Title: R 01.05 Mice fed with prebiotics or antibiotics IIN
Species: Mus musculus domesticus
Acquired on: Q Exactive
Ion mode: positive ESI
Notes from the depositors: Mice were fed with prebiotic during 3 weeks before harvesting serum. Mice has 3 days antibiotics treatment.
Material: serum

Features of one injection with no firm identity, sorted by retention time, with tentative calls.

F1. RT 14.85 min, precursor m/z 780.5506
55.0551: 135 (C4H7+); 56.0503: 64 (C3H6N+); 57.0707: 350 (C4H9+); 60.0816: 74 (C3H10N+); 67.0550: 336 (C5H7+); 69.0707: 152 (C5H9+); 71.0737: 188; 71.0863: 161 (C5H11+);
79.0549: 50 (C6H7+); 81.0706: 276 (C6H9+); 83.0863: 93 (C6H11+); 85.1017: 65 (C6H13+); 86.0971: 999 (C5H12N+); 91.0546: 32; 93.0703: 65 (C7H9+); 95.0861: 239 (C7H11+);
97.1016: 40 (C7H13+); 104.1073: 49 (C5H14NO+); 107.0862: 31; 109.1014: 81 (C8H13+); 123.1173: 44 (C9H15+); 125.0003: 118; 146.9818: 844 (C2H5NaO4P+); 184.0736: 390;
575.5036: 43; 780.5506: 455 (precursor)
Assignment: Likely the lipid PC 34:2 (C42H80NO8P, [M+Na]+). This ion alone may not settle the call. Estimated probability 0.90.

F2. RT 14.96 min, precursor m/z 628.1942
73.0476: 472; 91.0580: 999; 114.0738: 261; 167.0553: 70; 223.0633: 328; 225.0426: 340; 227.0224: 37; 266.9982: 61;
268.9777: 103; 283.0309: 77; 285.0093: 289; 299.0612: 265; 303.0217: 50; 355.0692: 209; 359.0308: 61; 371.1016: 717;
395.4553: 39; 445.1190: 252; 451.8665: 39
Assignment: Reads as siloxane background ion. Estimated probability 0.95.

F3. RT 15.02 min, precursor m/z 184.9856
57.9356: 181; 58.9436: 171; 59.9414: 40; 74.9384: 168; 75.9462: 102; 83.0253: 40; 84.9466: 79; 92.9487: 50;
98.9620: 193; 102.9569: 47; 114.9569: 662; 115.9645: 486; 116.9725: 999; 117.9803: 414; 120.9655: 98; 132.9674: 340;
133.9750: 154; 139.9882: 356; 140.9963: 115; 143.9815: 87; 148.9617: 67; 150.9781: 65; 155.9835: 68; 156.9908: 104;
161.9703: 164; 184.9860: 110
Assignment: Reads as inorganic or metal-containing ion. Estimated probability 0.80.

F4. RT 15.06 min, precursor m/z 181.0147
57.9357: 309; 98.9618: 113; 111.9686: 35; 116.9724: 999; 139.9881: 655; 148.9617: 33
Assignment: Reads as inorganic or metal-containing ion. Estimated probability 0.80.

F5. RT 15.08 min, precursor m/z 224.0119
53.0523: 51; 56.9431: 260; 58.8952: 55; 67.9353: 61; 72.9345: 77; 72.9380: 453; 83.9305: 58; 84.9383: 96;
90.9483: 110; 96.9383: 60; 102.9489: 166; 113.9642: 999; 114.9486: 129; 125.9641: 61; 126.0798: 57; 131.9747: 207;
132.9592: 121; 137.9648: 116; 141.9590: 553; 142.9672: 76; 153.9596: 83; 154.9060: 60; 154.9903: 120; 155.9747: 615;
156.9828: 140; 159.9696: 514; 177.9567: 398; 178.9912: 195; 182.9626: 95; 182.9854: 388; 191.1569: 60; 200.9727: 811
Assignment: Reads as inorganic or metal-containing ion. Estimated probability 0.80.

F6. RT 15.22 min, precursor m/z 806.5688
56.0504: 31; 57.0708: 41 (C4H9+); 60.0817: 192 (C3H10N+); 67.0551: 53 (C5H7+); 69.0707: 31; 71.0737: 111; 81.0706: 39; 86.0971: 722 (C5H12N+);
98.9847: 39; 104.1075: 38; 125.0001: 307 (C2H6O4P+); 146.9821: 100; 184.0737: 999 (C5H15NO4P+); 806.5671: 155 (precursor)
Assignment: Likely the lipid PC 38:6 (C46H80NO8P, [M+H]+). Estimated probability 0.81.

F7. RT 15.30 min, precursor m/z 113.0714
55.0555: 267; 56.0586: 331; 58.0661: 942 (C3H8N+ (loss of C2HNO)); 83.0611: 999 (C4H7N2+ (loss of CH2O)); 113.0718: 420 (precursor)
Assignment: Composition C5H9N2O+; not identified further. This scan alone may not settle the call. Estimated probability 0.90.

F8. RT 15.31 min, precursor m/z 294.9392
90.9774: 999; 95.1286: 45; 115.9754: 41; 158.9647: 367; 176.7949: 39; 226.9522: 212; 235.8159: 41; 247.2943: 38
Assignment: Reads as inorganic or metal-containing ion. Estimated probability 0.80.

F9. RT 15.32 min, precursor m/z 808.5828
55.0552: 77 (C4H7+); 56.0504: 54 (C3H6N+); 57.0708: 145 (C4H9+); 60.0818: 177 (C3H10N+); 67.0552: 202 (C5H7+); 69.0708: 87 (C5H9+); 71.0739: 159; 71.0864: 94 (C5H11+);
79.0551: 52 (C6H7+); 81.0707: 224 (C6H9+); 83.0864: 39; 85.1022: 35; 86.0972: 999 (C5H12N+); 87.1004: 37; 95.0863: 180 (C7H11+); 98.9853: 32;
104.1078: 39; 109.1017: 51 (C8H13+); 125.0001: 279; 146.9821: 571 (C2H5NaO4P+); 184.0737: 897; 185.0772: 59; 808.5836: 368 (precursor)
Assignment: Best ion formula, uncertain: C44H84NNaO8P+. Likely class: Glycerophospholipids. Estimated probability 0.52.

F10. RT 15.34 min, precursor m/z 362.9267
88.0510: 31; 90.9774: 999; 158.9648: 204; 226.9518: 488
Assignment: Reads as inorganic or metal-containing ion. Estimated probability 0.80.

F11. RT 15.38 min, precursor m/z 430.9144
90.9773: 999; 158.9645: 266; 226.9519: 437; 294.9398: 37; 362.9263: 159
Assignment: Reads as inorganic or metal-containing ion. Estimated probability 0.80.

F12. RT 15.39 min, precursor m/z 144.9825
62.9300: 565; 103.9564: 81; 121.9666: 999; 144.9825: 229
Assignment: Reads as inorganic or metal-containing ion. Estimated probability 0.80.

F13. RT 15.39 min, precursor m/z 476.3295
54.0781: 41; 57.0709: 670 (C4H9+); 91.0555: 53 (C7H7+); 95.0501: 195; 101.9310: 54; 134.0097: 49; 147.1168: 55 (C11H15+); 194.9967: 45;
198.9395: 47; 235.0520: 681 (C12H12O3P+); 291.1152: 651 (C16H20O3P+); 338.2119: 57; 347.1774: 999 (C20H28O3P+); 348.0322: 55; 403.2356: 94; 459.3028: 968 (C28H44O3P+ (loss of NH3));
476.3277: 93 (precursor)
Assignment: [M+NH4]+ of C28H43O3P; best candidate, uncertain: bis(2,4-ditert-butylphenyl) hydrogen phosphite, CC(C)(C)c1ccc(OP(O)Oc2ccc(C(C)(C)C)cc2C(C)(C)C)c(C(C)(C)C)c1. Likely class: Benzene and substituted derivatives. Estimated probability 0.54.
Possible structures for C28H43O3P [M+NH4]+ (probability): bis(2,4-ditert-butylphenyl) hydrogen phosphite, CC(C)(C)c1ccc(OP(O)Oc2ccc(C(C)(C)C)cc2C(C)(C)C)c(C(C)(C)C)c1, p=0.54; not listed, p=0.46

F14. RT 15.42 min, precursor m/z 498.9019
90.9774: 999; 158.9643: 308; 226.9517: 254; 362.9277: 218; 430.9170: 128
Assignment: Reads as inorganic or metal-containing ion. Estimated probability 0.80.

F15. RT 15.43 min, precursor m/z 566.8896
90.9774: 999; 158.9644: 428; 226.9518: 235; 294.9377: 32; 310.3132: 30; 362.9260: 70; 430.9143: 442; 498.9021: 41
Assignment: Reads as inorganic or metal-containing ion. Estimated probability 0.80.

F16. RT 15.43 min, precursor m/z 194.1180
58.0661: 508 (C3H8N+); 59.0739: 27; 60.0452: 59 (C2H6NO+); 93.0705: 41 (C7H9+); 107.0497: 110 (C7H7O+ (loss of C4H9NO)); 135.0444: 804 (C8H7O2+ (loss of C3H9N)); 135.1170: 87 (C10H15+ (loss of CHNO2)); 176.0712: 48;
194.1178: 999 (precursor)
Assignment: [M]+ of C11H16NO2; best candidate, uncertain: (4-carboxyphenyl)methyl-trimethylazanium, C[N+](C)(C)Cc1ccc(C(=O)O)cc1. Estimated probability 0.56.
Possible structures for C11H16NO2 [M]+ (probability): (4-carboxyphenyl)methyl-trimethylazanium, C[N+](C)(C)Cc1ccc(C(=O)O)cc1, p=0.56; (3-carboxyphenyl)methyl-trimethylazanium, C[N+](C)(C)Cc1cccc(C(=O)O)c1, p=0.06; not listed, p=0.38
